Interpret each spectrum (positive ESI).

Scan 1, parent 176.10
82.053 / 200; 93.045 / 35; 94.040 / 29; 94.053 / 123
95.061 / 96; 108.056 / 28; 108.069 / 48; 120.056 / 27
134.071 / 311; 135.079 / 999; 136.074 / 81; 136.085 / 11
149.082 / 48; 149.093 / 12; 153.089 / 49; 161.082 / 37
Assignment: Unknown. Observed at 8.8 min.

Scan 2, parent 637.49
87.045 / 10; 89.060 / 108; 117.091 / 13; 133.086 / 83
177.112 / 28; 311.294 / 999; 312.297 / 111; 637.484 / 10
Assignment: By mass alone: 89.060 C4H9O2+. Observed at 8.8 min.

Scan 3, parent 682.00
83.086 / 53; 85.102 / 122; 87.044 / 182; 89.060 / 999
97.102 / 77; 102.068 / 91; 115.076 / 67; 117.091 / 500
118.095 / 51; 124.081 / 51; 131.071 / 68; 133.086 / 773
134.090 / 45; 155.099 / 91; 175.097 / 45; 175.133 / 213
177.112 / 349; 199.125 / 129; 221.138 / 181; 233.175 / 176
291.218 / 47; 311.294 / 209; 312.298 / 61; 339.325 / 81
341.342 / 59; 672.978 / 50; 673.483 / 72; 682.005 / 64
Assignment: By mass alone: 131.071 C6H11O3+, 117.091 C6H13O2+, 115.076 C6H11O2+, 97.102 C7H13+, 89.060 C4H9O2+, 87.044 C4H7O2+, 85.102 C6H13+, 83.086 C6H11+. Commonly read as 89.060 (polyethylene glycol unit), though other structures fit. Observed at 8.9 min.

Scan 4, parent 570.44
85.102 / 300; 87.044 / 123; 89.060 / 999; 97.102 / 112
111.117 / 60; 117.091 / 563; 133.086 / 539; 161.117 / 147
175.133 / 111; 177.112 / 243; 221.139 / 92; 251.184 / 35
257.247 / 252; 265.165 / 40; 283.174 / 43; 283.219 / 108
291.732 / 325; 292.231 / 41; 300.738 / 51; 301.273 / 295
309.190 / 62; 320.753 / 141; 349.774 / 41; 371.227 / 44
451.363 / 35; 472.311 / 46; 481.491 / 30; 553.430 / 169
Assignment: By mass alone: 161.117 C8H17O3+, 117.091 C6H13O2+, 111.117 C8H15+, 97.102 C7H13+, 89.060 C4H9O2+, 87.044 C4H7O2+, 85.102 C6H13+. Commonly read as 89.060 (polyethylene glycol unit), though other structures fit. Observed at 8.9 min.

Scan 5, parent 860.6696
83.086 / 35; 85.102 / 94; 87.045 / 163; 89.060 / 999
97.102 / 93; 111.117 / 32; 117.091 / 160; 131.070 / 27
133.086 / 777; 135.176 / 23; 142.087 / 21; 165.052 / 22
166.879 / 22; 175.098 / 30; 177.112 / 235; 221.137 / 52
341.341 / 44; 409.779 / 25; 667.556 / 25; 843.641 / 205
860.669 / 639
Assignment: By mass alone: 117.091 C6H13O2+, 97.102 C7H13+, 89.060 C4H9O2+, 87.045 C4H7O2+, 85.102 C6H13+. Commonly read as 89.060 (polyethylene glycol unit), though other structures fit. Observed at 9.0 min.

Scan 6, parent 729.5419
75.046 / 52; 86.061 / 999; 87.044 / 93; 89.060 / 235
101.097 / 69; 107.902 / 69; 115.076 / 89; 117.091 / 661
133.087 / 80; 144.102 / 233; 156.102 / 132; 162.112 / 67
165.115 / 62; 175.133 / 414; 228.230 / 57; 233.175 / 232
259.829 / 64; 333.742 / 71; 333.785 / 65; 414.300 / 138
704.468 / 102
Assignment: By mass alone: 117.091 C6H13O2+, 115.076 C6H11O2+, 101.097 C6H13O+, 89.060 C4H9O2+, 87.044 C4H7O2+, 86.061 C4H8NO+. Commonly read as 89.060 (polyethylene glycol unit), though other structures fit. Observed at 9.3 min.

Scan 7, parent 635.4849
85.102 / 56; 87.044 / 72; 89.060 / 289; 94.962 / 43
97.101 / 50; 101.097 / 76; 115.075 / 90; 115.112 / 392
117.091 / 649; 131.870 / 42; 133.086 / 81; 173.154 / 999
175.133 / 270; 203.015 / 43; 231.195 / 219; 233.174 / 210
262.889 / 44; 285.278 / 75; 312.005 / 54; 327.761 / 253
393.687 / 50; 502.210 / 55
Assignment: By mass alone: 117.091 C6H13O2+, 115.112 C7H15O+, 115.075 C6H11O2+, 101.097 C6H13O+, 97.101 C7H13+, 89.060 C4H9O2+, 87.044 C4H7O2+, 85.102 C6H13+. Commonly read as 89.060 (polyethylene glycol unit), though other structures fit. Observed at 9.6 min.

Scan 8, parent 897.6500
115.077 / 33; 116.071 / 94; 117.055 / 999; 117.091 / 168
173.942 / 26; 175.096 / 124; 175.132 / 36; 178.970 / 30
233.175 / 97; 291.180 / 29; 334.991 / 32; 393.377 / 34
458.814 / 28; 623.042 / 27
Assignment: By mass alone: 117.091 C6H13O2+, 117.055 C5H9O3+, 116.071 C5H10NO2+. Observed at 9.7 min.

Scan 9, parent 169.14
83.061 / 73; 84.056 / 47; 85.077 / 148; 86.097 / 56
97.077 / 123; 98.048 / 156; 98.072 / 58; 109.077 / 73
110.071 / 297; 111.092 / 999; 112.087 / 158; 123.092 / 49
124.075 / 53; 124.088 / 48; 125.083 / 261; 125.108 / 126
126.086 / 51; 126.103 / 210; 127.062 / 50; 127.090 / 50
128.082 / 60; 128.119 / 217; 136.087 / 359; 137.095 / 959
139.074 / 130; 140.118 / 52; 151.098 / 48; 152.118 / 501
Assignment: No annotation. Observed at 9.9 min.

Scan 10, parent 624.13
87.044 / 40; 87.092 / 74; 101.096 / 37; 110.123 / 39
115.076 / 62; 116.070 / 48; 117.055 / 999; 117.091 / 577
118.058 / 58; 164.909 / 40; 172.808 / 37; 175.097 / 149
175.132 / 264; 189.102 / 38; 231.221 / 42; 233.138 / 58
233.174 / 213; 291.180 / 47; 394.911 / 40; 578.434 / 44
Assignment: By mass alone: 117.091 C6H13O2+, 117.055 C5H9O3+, 115.076 C6H11O2+, 87.092 C4H11N2+. Observed at 10.0 min.

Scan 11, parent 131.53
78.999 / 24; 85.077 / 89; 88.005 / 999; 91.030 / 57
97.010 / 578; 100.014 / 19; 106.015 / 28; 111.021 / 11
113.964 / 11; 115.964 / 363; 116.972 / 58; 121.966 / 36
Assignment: Unassigned. Observed at 10.6 min.

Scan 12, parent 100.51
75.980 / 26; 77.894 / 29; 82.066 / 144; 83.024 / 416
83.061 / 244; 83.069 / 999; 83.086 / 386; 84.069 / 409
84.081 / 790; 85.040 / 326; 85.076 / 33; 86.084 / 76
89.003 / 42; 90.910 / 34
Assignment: Not annotated. Observed at 10.9 min.

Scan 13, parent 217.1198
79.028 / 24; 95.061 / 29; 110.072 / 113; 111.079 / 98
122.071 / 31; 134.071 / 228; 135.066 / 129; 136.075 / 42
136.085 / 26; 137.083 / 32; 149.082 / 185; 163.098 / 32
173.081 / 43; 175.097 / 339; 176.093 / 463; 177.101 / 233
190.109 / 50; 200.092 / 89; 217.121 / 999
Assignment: By mass alone: 122.071 C6H8N3+, 95.061 C5H7N2+. Observed at 11.3 min.

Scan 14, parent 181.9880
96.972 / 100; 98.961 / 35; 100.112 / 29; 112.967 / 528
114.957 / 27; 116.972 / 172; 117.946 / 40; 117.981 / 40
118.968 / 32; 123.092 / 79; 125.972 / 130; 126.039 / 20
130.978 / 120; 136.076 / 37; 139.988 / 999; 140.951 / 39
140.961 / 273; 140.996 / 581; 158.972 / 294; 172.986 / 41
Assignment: Reads as inorganic or metal-containing ion. Observed at 11.9 min.

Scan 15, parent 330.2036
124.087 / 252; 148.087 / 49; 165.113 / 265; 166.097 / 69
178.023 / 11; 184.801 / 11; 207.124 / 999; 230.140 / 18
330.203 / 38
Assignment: By mass alone: 166.097 C8H12N3O+, 124.087 C6H10N3+. Observed at 11.9 min.

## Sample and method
Organism or sample type: Homo sapiens
Mass spectrometer: Q Exactive
Method: Q Exactive
Material: feces
Project: AMG SeedGrant
